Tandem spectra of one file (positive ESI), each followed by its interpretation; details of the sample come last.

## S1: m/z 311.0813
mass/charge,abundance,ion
92.0519,2,C3H10NS+
93.0555,2,
108.0443,21,C6H6NO+
109.0467,2,
124.0496,2,
127.0515,4,C5H7N2O2+ (loss of C7H8N2O2S)
141.0529,3,
154.0607,7,C6H8N3O2+ from *Nc1cc(OC)nc(OC)n1
155.0698,5,C8H11O3+ (loss of C4H4N4OS)
156.0103,23,C6H6NO2S+ from *S(=O)(=O)c1ccc(N)cc1
156.0761,50,C6H10N3O2+ from *Nc1cc(OC)nc(OC)n1
157.0127,2,
157.0478,2,
157.0773,4,
173.0571,6,C6H9N2O4+ (loss of C6H6N2S)
174.0642,2,
218.0236,3,C6H8N3O4S+ from *S(=O)(=O)Nc1cc(OC)nc(OC)n1
230.0799,5,
231.0803,2,
245.1003,10,
246.1027,2,
311.0807,100,C12H15N4O4S+ precursor
Assignment: [M+H]+ of C12H14N4O4S, probably Sulfadimethoxine, COc1cc(NS(=O)(=O)c2ccc(N)cc2)nc(OC)n1. (p = 0.78). tR 4.7 min.
Chance of each structure for C12H14N4O4S [M+H]+: Sulfadimethoxine, COc1cc(NS(=O)(=O)c2ccc(N)cc2)nc(OC)n1: 0.78; sulphamoprine, COc1cc(OC)nc(NS(=O)(=O)c2ccc(N)cc2)n1: 0.09; Sulfadoxine, COc1ncnc(NS(=O)(=O)c2ccc(N)cc2)c1OC: 0.05; not listed: 0.08

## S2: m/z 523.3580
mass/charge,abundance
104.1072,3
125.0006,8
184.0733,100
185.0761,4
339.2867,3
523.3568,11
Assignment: Composition C26H53NO7P+; not identified further. What was isolated is the M+1 isotope of that ion. (p = 0.93). tR 7.8 min.

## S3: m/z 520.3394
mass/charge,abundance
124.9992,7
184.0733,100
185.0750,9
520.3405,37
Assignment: Likely formula C26H50NO7P ([M+H]+, ion C26H51NO7P+). Likely class: Glycerophospholipids. (p = 0.95). tR 7.3 min.

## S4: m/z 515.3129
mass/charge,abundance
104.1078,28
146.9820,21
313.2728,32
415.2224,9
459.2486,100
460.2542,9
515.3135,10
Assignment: Mass differences fit C4H8 to 459.2486. Fragments with one fitting formula: 104.1078 C5H14NO+. tR 7.7 min.

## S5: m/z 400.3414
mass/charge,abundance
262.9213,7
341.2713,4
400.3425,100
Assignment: Best ion formula, uncertain: C23H46NO4+. This scan alone may not settle the call. tR 8.3 min.

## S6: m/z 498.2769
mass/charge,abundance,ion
124.9336,5,
125.0003,12,
155.0139,4,
184.0727,100,
185.0755,14,
226.9526,5,
313.2738,10,C19H37O3+ (loss of C3H8NO6P)
314.2751,4,
393.2428,3,
496.3400,44,
Assignment: A weak lead: LPS 16:0, C22H44NO9P, [M+H]+. (p = 0.66). tR 7.5 min.

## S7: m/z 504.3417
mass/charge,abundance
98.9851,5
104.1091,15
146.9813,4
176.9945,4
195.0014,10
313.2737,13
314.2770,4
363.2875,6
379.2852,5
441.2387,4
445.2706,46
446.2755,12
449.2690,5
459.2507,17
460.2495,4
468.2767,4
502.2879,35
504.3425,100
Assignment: A weak lead: LPC O-16:0, C24H52NO6P, [M+Na]+. tR 7.9 min.

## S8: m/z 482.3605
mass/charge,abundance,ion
98.9856,2,H4O4P+
104.1075,33,C5H14NO+
105.1090,3,
124.9367,1,
124.9995,12,
126.0050,1,
155.0131,2,
166.0617,5,C5H13NO3P+
184.0730,35,
185.0768,2,
216.0608,1,
308.2907,3,
309.3015,2,
313.2733,6,C19H37O3+ (loss of C5H16NO3P)
339.2863,12,C21H39O3+ (loss of C3H14NO3P)
340.2910,4,
341.2988,2,
419.2524,2,
421.2055,3,
462.2951,4,
463.2997,2,
480.3108,9,
482.3596,100,C24H53NO6P+ precursor
Assignment: Likely the lipid LPC O-16:0 (C24H52NO6P, [M+H]+). (p = 0.72). tR 7.9 min.

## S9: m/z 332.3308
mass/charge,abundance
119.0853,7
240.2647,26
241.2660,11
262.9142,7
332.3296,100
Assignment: Composition C23H42N+; not identified further. tR 8.6 min.

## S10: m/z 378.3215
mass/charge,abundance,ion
145.1230,100,C8H17O2+
146.1264,5,
217.1780,13,C12H25O3+ (loss of C8H19NO2)
289.2385,7,C16H33O4+ (loss of C4H11NO)
361.2933,12,C20H41O5+ (loss of NH3)
362.3029,6,
378.3201,14,C20H44NO5+ precursor
Assignment: Tentatively 1,6,11,16,21-pentaoxacyclopentacosane, C1CCOCCCCOCCCCOCCCCOCCCCOC1 (C20H40O5, [M+NH4]+). (p = 0.55). tR 7.5 min.
Chance of each structure: 1,6,11,16,21-pentaoxacyclopentacosane, C1CCOCCCCOCCCCOCCCCOCCCCOC1 as [M+NH4]+: 0.55; 4-[4-[4-[4-(4-aminobutoxy)butoxy]butoxy]butoxy]butan-1-ol, NCCCCOCCCCOCCCCOCCCCOCCCCO as [M+H]+: 0.04; not listed: 0.41

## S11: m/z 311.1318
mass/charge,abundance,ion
231.1019,3,
243.1034,4,
244.1116,4,
247.1347,3,
253.0657,5,
258.1273,27,
259.1358,100,
260.1382,21,
266.0721,3,
267.0800,14,
268.0818,3,
269.0784,5,
279.0801,12,
280.0870,8,C18H15ClN+ (loss of CH5N)
281.0891,4,
282.1045,21,C18H17ClN+ (loss of CH3N)
283.1070,4,
284.1011,5,
292.0884,6,
294.1040,24,C19H17ClN+ (loss of NH3)
295.1077,6,
296.1020,8,
311.1311,79,C19H20ClN2+ precursor
Assignment: [M+H]+ of C19H19ClN2, probably Desloratadine, Clc1ccc2c(c1)CCc1cccnc1C2=C1CCNCC1. (p = 0.83). tR 3.9 min.
Chance of each structure for C19H19ClN2 [M+H]+: Desloratadine, Clc1ccc2c(c1)CCc1cccnc1C2=C1CCNCC1: 0.83; Clc1ccc2c(c1)CCc1ccncc1C2=C1CCNCC1: 0.04; not listed: 0.13

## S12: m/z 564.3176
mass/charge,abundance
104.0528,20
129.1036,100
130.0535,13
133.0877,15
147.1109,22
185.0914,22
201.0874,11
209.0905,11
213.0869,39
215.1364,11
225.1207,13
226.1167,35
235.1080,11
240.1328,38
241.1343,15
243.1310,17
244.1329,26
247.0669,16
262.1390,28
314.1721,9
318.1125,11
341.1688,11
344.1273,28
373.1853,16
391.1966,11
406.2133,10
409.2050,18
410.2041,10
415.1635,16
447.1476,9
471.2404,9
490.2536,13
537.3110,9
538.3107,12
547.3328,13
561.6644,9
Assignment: Fragments with one fitting formula: 147.1109 C6H15N2O2+, 129.1036 C6H13N2O+. tR 3.8 min.

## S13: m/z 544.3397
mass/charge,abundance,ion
104.1067,25,C5H14NO+
125.0003,6,
146.9816,5,
166.0631,5,C5H13NO3P+
184.0728,100,
185.0762,7,
337.2730,4,
483.2452,13,
484.2504,3,
485.2085,5,
542.3199,39,
544.3387,77,C28H51NO7P+ precursor
Assignment: Likely the lipid LPC 20:4 (C28H50NO7P, [M+H]+). (p = 0.72). tR 7.5 min.

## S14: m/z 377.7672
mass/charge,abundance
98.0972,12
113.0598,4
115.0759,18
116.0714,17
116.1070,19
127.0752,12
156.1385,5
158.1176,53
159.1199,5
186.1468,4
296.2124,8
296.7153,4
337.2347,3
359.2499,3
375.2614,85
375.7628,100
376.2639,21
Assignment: Fragments with one fitting formula: 116.0714 C5H10NO2+, 98.0972 C6H12N+. tR 4.2 min.

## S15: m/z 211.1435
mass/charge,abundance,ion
112.0277,7,
138.1279,22,C9H16N+ (loss of C2H3NO2)
153.0677,9,
154.0732,35,
183.1483,14,C10H19N2O+ (loss of CO)
211.1443,100,C11H19N2O2+ precursor
Assignment: [M+H]+ of C11H18N2O2; a weak lead is Cyclo(proline-leucine), CC(C)CC1NC(=O)C2CCCN2C1=O or something close to it. (p = 0.68). tR 3.4 min.
Chance of each structure for C11H18N2O2 [M+H]+: Cyclo(proline-leucine), CC(C)CC1NC(=O)C2CCCN2C1=O: 0.68; CCCCC1NC(=O)C2CCCN2C1=O: 0.04; not listed: 0.28

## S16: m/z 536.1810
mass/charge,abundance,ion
114.0376,9,C5H8NS+
128.0506,11,C9H6N+
129.1027,6,C6H13N2O+
132.0433,15,C8H6NO+
132.0813,7,C9H10N+
143.0804,100,C6H11N2O2+
147.0933,9,C6H15N2S+
160.0423,24,C6H10NO2S+
174.0562,13,
201.0655,7,
235.0823,7,
259.0683,9,
274.1216,5,
304.1102,10,
333.0839,12,
350.1135,39,
351.1151,14,
394.1054,27,
395.1026,14,
396.0964,6,C15H18N5O6S+ (loss of C8H12O2)
492.1989,5,
518.1550,6,
536.1747,10,C23H30N5O8S+ precursor
Assignment: [M+H]+ of C23H29N5O8S; a weak lead is CCN1CCN(C(=O)NC(C(=O)NC(C(=O)O)C2NC(C(=O)O)C(C)(C)S2)c2ccccc2)C(=O)C1=O or something close to it. (p = 0.65). tR 4.3 min.
Chance of each structure for C23H29N5O8S [M+H]+: CCN1CCN(C(=O)NC(C(=O)NC(C(=O)O)C2NC(C(=O)O)C(C)(C)S2)c2ccccc2)C(=O)C1=O: 0.65; not listed: 0.35

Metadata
Sample origin: Homo sapiens
MS platform: maXis
Material: lung tissue
Extract: ethyl acetate:methanol:water 2:2:1
Clinical group: cystic fibrosis
Study: Cystic Fibrosis Human lung tissue
Keywords: cystic fibrosis, human tissue, lung
Repository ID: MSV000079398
